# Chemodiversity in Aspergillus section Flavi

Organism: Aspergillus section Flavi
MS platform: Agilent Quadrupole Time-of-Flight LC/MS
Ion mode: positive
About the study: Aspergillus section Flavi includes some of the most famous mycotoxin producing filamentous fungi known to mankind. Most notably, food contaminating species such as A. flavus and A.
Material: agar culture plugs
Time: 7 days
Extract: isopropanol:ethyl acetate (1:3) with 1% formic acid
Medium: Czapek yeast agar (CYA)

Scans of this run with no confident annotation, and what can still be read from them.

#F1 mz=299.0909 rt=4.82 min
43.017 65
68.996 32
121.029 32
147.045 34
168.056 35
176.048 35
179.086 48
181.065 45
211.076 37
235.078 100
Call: Composition C17H15O5+; not identified further.

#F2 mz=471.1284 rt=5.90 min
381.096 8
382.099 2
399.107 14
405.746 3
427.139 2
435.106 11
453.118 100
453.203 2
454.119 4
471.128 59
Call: Ranked ion formulas (unconfirmed): C24H23O10+ 0.86; C16H29N2O10P2+ 0.09. If C24H23O10+: main product ions: 453.118 C24H21O9+, 435.106 C24H19O8+, 399.107 C21H19O8+, 381.096 C21H17O7+. Losses from the precursor: H2O to 453.118, 2 H2O to 435.106.

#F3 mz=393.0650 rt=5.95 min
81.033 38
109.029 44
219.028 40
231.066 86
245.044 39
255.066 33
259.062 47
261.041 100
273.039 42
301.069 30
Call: Low-mass fragments fit 109.029 C6H5O2+, 81.033 C5H5O+.

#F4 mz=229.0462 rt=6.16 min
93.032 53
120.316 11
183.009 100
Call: Composition C11H10NaO4+; not identified further. This ion alone may not settle the call. Much of the strong signal is not assigned to this ion.

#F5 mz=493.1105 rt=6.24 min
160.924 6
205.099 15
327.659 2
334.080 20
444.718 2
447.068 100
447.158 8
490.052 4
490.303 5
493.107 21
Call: Best ion formula, uncertain: C24H22NaO10+. This ion alone may not settle the call. Confidence 0.79.
Annotated peaks: 334.080 C18H15NaO5+• | 447.068 C22H16NaO9+ | 493.107 C24H22NaO10+ (precursor)

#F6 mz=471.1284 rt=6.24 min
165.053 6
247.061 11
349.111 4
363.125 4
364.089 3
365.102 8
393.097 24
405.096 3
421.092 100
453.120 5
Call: C24H23O10+; most likely C24H22O10 as [M+H]+. No structure assigned. Confidence 0.72.
Annotated peaks: 165.053 C9H9O3+ | 365.102 C21H17O6+ | 393.097 C22H17O7+ | 421.092 C23H17O8+

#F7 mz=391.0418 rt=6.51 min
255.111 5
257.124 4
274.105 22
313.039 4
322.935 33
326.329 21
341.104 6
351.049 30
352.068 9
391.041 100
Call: Best ion formula, uncertain: C19H12NaO8+. This scan alone may not settle the call.

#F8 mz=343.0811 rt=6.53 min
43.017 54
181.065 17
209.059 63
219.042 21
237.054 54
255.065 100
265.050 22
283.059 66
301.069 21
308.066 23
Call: C18H15O7+; most likely C18H14O7 as [M+H]+. No structure assigned. Confidence 0.87.
Annotated peaks: 43.017 C2H3O+ | 181.065 C13H9O+ | 209.059 C14H9O2+ | 237.054 C15H9O3+ | 255.065 C15H11O4+ | 265.050 C16H9O4+ | 283.059 C16H11O5+
Ranked candidates for C18H14O7 [M+H]+: 0.21 O=C1CC(O)Cc2c1c(O)c1c(O)c3c(cc1c2O)OC1OC=CC31 | 0.03 CC(=O)CC(=O)Cc1cc2cc3cc(O)cc(O)c3c(O)c2c(=O)o1 | 0.76 not listed

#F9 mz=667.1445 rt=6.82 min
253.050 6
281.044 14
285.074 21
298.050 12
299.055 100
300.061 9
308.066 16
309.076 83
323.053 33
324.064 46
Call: C36H27O13+; most likely C36H26O13 as [M+H]+. No structure assigned. This scan alone may not settle the call. Confidence 0.81.
Annotated peaks: 281.044 C16H9O5+ | 285.074 C16H13O5+ | 299.055 C16H11O6+ | 308.066 C18H12O5+• | 309.076 C18H13O5+ | 323.053 C18H11O6+

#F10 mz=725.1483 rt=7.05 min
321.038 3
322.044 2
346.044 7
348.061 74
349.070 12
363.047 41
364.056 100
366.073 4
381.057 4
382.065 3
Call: Ranked ion formulas (unconfirmed): C36H30NaO15+ 0.15.

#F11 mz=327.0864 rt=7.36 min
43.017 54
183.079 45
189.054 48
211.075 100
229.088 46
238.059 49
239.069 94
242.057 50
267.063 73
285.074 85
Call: C18H15O6+; most likely C18H14O6 as [M+H]+. No structure assigned. Confidence 0.83.
Annotated peaks: 43.017 C2H3O+ | 183.079 C13H11O+ | 189.054 C11H9O3+ | 211.075 C14H11O2+ | 242.057 C14H10O4+• | 285.074 C16H13O5+

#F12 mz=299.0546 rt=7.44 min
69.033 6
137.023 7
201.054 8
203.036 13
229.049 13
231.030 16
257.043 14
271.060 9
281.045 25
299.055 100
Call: C16H11O6+; most likely C16H10O6 as [M+H]+. No structure assigned. Confidence 0.72.
Annotated peaks: 69.033 C4H5O+ | 137.023 C7H5O3+ | 201.054 C12H9O3+ | 229.049 C13H9O4+ | 257.043 C14H9O5+ | 271.060 C15H11O5+ | 281.045 C16H9O5+ | 299.055 C16H11O6+ (precursor)

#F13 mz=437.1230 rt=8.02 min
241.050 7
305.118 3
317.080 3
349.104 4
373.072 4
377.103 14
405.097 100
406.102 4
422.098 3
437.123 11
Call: Best ion formula, uncertain: C24H21O8+. This scan alone may not settle the call. Confidence 0.78.
Annotated peaks: 241.050 C14H9O4+ | 377.103 C22H17O6+ | 405.097 C23H17O7+ | 437.123 C24H21O8+ (precursor)

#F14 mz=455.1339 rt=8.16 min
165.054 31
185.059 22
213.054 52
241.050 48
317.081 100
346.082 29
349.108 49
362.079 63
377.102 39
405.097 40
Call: C24H23O9+; most likely C24H22O9 as [M+H]+. No structure assigned. Confidence 0.83.
Annotated peaks: 165.054 C9H9O3+ | 185.059 C12H9O2+ | 213.054 C13H9O3+ | 317.081 C20H13O4+ | 346.082 C21H14O5+• | 362.079 C21H14O6+• | 377.102 C22H17O6+ | 405.097 C23H17O7+

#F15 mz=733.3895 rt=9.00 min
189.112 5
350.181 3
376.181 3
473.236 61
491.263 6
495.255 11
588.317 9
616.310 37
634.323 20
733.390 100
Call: Likely Aspergillicin C, CCC(C)C1NC(=O)C(NC(C)=O)C(C)OC(=O)C(C(C)C)NC(=O)C(Cc2ccccc2)N(C)C(=O)C2CCCN2C(=O)C2CCCN2C1=O or a close isomer (C37H54N6O8, [M+Na]+). Likely class: Peptidomimetics. Confidence 0.72.
Annotated peaks: 634.323 C34H44N5O7+ | 733.390 C37H54N6NaO8+ (precursor)
Ranked candidates for C37H54N6O8 [M+Na]+: 0.72 Aspergillicin C, CCC(C)C1NC(=O)C(NC(C)=O)C(C)OC(=O)C(C(C)C)NC(=O)C(Cc2ccccc2)N(C)C(=O)C2CCCN2C(=O)C2CCCN2C1=O | 0.28 not listed
